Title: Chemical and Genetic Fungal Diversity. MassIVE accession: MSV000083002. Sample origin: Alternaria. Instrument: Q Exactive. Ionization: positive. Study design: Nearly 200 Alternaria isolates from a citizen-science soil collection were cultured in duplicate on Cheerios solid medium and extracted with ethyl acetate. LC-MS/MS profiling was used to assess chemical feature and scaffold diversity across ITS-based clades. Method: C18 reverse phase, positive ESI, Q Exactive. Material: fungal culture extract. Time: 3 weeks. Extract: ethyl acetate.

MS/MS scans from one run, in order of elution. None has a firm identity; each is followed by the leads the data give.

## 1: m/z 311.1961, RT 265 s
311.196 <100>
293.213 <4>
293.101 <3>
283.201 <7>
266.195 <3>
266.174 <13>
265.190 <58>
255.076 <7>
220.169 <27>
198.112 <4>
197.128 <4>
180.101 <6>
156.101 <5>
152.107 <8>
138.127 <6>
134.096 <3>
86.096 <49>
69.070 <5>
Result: Best ion formula, uncertain: C16H27N2O4+. This scan alone may not settle the call. Estimated probability 0.65.
Assigned peaks: 69.070 C5H9+; 86.096 C5H12N+; 134.096 C9H12N+; 138.127 C9H16N+; 152.107 C9H14NO+; 156.101 C8H14NO2+; 180.101 C10H14NO2+; 197.128 C10H17N2O2+; 198.112 C10H16NO3+; 220.169 C14H22NO+ (C2H5NO3 lost); 265.190 C15H25N2O2+ (CH2O2 lost); 266.174 C15H24NO3+ (CH3NO lost); 283.201 C15H27N2O3+ (CO lost); 311.196 C16H27N2O4+ precursor

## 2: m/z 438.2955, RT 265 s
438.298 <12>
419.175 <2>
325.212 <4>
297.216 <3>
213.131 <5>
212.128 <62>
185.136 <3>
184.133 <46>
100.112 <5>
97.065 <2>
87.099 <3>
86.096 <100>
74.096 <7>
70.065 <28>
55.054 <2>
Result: Likely formula C23H39N3O5 ([M+H]+, ion C23H40N3O5+). Class: Peptidomimetics. Estimated probability 0.82.
Assigned peaks: 70.065 C4H8N+; 74.096 C4H12N+; 86.096 C5H12N+; 100.112 C6H14N+; 184.133 C10H18NO2+; 212.128 C11H18NO3+; 325.212 C17H29N2O4+; 438.298 C23H40N3O5+ precursor

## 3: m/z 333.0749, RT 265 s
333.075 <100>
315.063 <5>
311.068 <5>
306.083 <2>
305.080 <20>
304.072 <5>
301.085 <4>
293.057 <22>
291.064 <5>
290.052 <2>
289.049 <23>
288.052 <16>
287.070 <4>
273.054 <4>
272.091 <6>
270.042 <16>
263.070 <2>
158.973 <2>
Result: Best ion formula, uncertain: C20H13O5+. This scan alone may not settle the call.

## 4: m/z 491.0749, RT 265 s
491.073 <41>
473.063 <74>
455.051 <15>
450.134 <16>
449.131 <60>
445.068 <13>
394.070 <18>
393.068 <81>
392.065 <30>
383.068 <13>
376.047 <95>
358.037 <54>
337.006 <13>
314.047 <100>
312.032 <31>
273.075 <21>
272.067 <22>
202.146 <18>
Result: No formula scored well. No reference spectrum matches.

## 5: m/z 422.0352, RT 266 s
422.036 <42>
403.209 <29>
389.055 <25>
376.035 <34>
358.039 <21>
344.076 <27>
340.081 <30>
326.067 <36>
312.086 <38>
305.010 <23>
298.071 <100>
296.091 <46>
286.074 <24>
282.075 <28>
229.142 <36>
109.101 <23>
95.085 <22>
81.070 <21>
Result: Fragments with one fitting formula: 109.101 C8H13+, 95.085 C7H11+, 81.070 C6H9+. No formula scored well. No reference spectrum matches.

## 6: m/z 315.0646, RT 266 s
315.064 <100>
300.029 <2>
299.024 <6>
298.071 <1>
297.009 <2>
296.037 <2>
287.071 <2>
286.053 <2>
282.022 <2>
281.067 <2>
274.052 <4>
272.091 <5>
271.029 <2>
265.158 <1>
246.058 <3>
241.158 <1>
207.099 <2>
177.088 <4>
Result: Best ion formula, uncertain: C20H11O4+. Another ion of the same compound would help confirm this.

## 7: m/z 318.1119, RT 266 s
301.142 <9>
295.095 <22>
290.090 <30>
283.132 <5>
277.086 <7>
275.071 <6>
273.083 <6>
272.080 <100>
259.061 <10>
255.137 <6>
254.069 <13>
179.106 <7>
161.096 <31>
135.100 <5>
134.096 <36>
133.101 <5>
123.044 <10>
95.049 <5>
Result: Fragments with one fitting formula: 134.096 C9H12N+, 123.044 C7H7O2+, 95.049 C6H7O+. No formula scored well. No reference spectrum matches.

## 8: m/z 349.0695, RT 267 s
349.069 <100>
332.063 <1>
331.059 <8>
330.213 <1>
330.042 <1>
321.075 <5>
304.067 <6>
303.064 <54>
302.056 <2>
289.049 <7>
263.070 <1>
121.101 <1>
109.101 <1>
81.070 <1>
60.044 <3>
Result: Likely formula C20H12O6 ([M+H]+, ion C20H13O6+). Estimated probability 0.85.
Structure candidates for C20H12O6 [M+H]+, most likely first: O=c1ccc2c3c4c(c(O)cc3c3ccc(O)c1c3-2)C(O)C1OC1C=4O, p=0.18; Daldinone B, O=C1C(O)c2c(O)cc3c(c2C2OC12)-c1ccc(O)c2c(O)ccc-3c12, p=0.04; Altertoxin III, O=C1c2c(O)ccc3c2C(c2ccc(O)c4c2C3C2OC2C4=O)C2OC12, p=0.04; O=C1c2c(O)ccc3c2C(C2OC12)C1c2c-3ccc(O)c2C(=O)C2OC21 (in silico), p=0.04; not listed, p=0.70
Assigned peaks: 303.064 C19H11O4+ (CH2O2 lost); 321.075 C19H13O5+ (CO lost); 331.059 C20H11O5+ (H2O lost); 349.069 C20H13O6+ precursor

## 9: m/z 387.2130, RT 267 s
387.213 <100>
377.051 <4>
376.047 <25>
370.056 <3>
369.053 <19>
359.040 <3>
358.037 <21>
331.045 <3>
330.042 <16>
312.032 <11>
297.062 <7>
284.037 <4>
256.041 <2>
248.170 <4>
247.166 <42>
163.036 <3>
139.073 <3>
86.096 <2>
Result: Likely formula C21H32O5 ([M+Na]+, ion C21H32NaO5+).

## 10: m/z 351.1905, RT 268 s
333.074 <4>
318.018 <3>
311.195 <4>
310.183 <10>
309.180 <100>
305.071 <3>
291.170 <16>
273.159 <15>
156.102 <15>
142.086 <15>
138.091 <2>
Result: Neutral losses: C2H2O to 309.180, C2H4O2 to 291.170. Fragments with one fitting formula: 156.102 C8H14NO2+, 142.086 C7H12NO2+. Ranked ion formulas (unconfirmed): C18H27N2O5+ (80% of fragment height). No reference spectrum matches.

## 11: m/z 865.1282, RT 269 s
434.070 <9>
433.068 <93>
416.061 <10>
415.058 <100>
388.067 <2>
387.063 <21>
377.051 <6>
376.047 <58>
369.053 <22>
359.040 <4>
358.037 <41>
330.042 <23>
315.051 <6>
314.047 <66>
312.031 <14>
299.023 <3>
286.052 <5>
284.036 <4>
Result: Best ion formula, uncertain: C38H33N4O16S2+. Class: Carboxylic acids and derivatives. Estimated probability 0.83.

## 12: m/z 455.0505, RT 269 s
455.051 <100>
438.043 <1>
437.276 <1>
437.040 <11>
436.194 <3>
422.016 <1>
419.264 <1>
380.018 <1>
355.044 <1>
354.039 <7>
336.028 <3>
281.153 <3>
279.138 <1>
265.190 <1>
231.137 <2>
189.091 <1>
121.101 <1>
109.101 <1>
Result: Likely formula C19H16N2O8S ([M+Na]+, ion C19H16N2NaO8S+). Another ion of the same compound would help confirm this. Estimated probability 0.75.
Assigned peaks: 189.091 C12H13O2+; 336.028 C16H11NNaO4S+; 354.039 C16H13NNaO5S+; 380.018 C17H11NNaO6S+ (C2H5NO2 lost); 437.040 C19H14N2NaO7S+ (H2O lost); 455.051 C19H16N2NaO8S+ precursor

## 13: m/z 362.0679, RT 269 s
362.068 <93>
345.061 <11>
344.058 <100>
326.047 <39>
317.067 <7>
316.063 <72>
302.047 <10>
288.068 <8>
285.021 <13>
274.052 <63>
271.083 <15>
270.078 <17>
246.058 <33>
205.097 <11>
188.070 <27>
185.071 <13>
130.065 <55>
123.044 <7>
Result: Likely formula C17H15NO6S ([M+H]+, ion C17H16NO6S+). This scan alone may not settle the call. Estimated probability 0.76.
Assigned peaks: 123.044 C7H7O2+; 130.065 C9H8N+; 188.070 C11H10NO2+; 246.058 C13H12NO2S+; 271.083 C15H13NO4+•; 274.052 C14H12NO3S+ (C3H4O3 lost); 285.021 C15H9O4S+ (C2H7NO2 lost); 288.068 C15H14NO3S+ (C2H2O3 lost); 302.047 C15H12NO4S+ (C2H4O2 lost); 316.063 C16H14NO4S+ (CH2O2 lost); 326.047 C17H12NO4S+ (2 H2O lost); 344.058 C17H14NO5S+ (H2O lost); 362.068 C17H16NO6S+ precursor

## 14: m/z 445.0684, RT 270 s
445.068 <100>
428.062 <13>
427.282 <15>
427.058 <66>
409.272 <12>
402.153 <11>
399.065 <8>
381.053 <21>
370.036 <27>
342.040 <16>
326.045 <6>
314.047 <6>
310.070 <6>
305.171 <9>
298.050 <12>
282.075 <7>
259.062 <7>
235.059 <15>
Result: Best ion formula, uncertain: C20H17N2O8S+. Estimated probability 0.81.
Assigned peaks: 235.059 C12H11O5+; 282.075 C16H12NO4+; 310.070 C17H12NO5+; 314.047 C16H12NO4S+; 370.036 C18H12NO6S+ (C2H5NO2 lost); 381.053 C19H13N2O5S+ (CH2O2 + H2O lost); 427.058 C20H15N2O7S+ (H2O lost); 445.068 C20H17N2O8S+ precursor

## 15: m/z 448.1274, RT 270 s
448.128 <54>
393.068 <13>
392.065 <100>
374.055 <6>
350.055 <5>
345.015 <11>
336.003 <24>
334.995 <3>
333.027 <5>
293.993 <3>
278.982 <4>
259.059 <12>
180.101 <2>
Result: Likely metal adduct ion. Estimated probability 0.50.

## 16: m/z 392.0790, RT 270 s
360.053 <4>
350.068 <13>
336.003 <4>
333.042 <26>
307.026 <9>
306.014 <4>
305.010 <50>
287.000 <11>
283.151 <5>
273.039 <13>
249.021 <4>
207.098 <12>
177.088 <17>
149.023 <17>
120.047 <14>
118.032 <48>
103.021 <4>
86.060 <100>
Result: Likely formula C18H17NO7S ([M+H]+, ion C18H18NO7S+). Estimated probability 0.77.
Assigned peaks: 86.060 C4H8NO+; 118.032 C4H8NOS+; 120.047 C4H10NOS+; 149.023 C8H5O3+; 249.021 C12H9O4S+; 273.039 C14H9O6+; 305.010 C14H9O6S+ (C4H9NO lost); 307.026 C14H11O6S+ (C4H7NO lost); 333.042 C16H13O6S+ (C2H5NO lost); 350.068 C16H16NO6S+ (C2H2O lost)

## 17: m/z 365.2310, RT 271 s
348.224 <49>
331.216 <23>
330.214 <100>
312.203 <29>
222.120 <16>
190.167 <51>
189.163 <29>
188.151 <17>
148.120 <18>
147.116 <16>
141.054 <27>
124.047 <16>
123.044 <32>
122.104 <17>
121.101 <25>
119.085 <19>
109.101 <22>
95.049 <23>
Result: Likely formula C21H32O5 ([M+H]+, ion C21H33O5+). Some main peaks are unassigned, so the spectrum may be mixed.

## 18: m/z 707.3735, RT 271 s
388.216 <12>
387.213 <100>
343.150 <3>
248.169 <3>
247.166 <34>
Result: Ranked ion formulas (unconfirmed): C39H56NaO10+ (93% of fragment height). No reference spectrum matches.

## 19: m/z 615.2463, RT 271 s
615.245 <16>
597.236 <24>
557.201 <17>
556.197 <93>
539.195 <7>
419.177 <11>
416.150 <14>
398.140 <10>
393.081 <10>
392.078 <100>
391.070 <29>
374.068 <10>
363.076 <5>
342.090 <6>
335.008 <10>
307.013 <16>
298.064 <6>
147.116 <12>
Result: Neutral losses: H2O to 597.236. Fragments with one fitting formula: 147.116 C11H15+. Ranked ion formulas (unconfirmed): C30H39N4O8S+ (92% of fragment height). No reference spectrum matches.

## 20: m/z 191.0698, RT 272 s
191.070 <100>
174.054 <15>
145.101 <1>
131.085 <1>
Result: Best ion formula, uncertain: C11H11O3+. This scan alone may not settle the call.

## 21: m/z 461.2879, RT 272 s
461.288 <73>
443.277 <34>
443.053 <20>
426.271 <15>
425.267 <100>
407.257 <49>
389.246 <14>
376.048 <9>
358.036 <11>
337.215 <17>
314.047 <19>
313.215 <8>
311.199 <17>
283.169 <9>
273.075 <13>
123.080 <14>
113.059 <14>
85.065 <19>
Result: Likely formula C27H40O6 ([M+H]+, ion C27H41O6+). Estimated probability 0.78.
Assigned peaks: 85.065 C5H9O+; 113.059 C6H9O2+; 123.080 C8H11O+; 283.169 C19H23O2+; 311.199 C21H27O2+; 313.215 C21H29O2+; 389.246 C27H33O2+ (H8O4 lost); 407.257 C27H35O3+ (3 H2O lost); 425.267 C27H37O4+ (2 H2O lost); 443.277 C27H39O5+ (H2O lost); 461.288 C27H41O6+ precursor

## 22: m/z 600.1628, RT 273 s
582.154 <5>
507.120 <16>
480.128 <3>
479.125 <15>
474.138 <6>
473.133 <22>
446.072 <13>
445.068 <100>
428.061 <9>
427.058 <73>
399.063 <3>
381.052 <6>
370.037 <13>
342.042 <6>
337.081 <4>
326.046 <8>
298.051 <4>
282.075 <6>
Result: Ranked ion formulas (unconfirmed): C28H30N3O10S+ (95% of fragment height). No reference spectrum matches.

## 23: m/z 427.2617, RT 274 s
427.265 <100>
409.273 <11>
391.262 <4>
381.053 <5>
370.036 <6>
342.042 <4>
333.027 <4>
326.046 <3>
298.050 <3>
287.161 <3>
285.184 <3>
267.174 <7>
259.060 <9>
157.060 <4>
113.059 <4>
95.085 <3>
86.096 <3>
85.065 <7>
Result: Fragments with one fitting formula: 157.060 C6H9N2O3+, 113.059 C6H9O2+, 95.085 C7H11+, 86.096 C5H12N+, 85.065 C5H9O+. Possible markers: 86.096 (leucine or isoleucine immonium). No formula scored well. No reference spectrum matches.

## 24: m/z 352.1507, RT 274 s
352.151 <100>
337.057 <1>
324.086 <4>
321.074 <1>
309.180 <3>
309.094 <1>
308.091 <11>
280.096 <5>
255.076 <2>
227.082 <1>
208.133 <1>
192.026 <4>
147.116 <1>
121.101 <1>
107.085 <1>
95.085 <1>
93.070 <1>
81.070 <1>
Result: Composition C19H23NNaO4+; not identified further. This scan alone may not settle the call.

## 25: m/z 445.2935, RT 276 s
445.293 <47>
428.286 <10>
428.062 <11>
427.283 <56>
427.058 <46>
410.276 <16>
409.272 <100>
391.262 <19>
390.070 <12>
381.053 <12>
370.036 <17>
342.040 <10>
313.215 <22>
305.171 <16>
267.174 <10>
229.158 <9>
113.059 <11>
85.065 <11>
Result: Likely formula C27H40O5 ([M+H]+, ion C27H41O5+). Estimated probability 0.77.
Assigned peaks: 85.065 C5H9O+; 113.059 C6H9O2+; 229.158 C16H21O+; 267.174 C19H23O+; 313.215 C21H29O2+; 391.262 C27H35O2+ (3 H2O lost); 409.272 C27H37O3+ (2 H2O lost); 427.283 C27H39O4+ (H2O lost); 445.293 C27H41O5+ precursor
